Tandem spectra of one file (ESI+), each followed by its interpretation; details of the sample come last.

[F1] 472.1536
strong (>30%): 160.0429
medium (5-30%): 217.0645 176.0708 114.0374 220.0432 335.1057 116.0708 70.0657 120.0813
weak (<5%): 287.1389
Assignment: Ion formula probably C23H26N3O6S+. (p = 0.66). RT 4.2 min.
Possible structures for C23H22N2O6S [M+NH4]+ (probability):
Carfecillin, CC1(C)SC2C(NC(=O)C(C(=O)Oc3ccccc3)c3ccccc3)C(=O)N2C1C(=O)O (30%)
none of these (70%)

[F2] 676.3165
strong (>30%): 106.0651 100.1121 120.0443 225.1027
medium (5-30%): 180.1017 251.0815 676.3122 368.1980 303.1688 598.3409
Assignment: Fragments with one fitting formula: 106.0651 C7H8N+, 100.1121 C6H14N+. No confident formula. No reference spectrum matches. RT 4.4 min.

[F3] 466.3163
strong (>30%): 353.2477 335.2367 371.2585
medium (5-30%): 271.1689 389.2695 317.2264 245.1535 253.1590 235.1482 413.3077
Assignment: C26H44NO6+; most likely C26H40O6 as [M+NH4]+. No structure assigned. (p = 0.71). RT 4.6 min.

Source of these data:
Organism or sample type: Rattus norvegicus
Acquired on: maXis
Preparation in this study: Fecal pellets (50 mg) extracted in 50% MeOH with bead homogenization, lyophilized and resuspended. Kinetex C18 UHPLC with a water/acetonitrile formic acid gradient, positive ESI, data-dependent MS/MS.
Study design: Fecal metabolomics of male F344 rats fed a control diet or a prebiotic Test diet, sampled at postnatal days 70 and 91. Some rats were exposed to inescapable tail shock stress before the second sampling. The study asks whether diet and stress change the fecal metabolome.
Method: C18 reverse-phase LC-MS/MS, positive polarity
Material: feces
Title: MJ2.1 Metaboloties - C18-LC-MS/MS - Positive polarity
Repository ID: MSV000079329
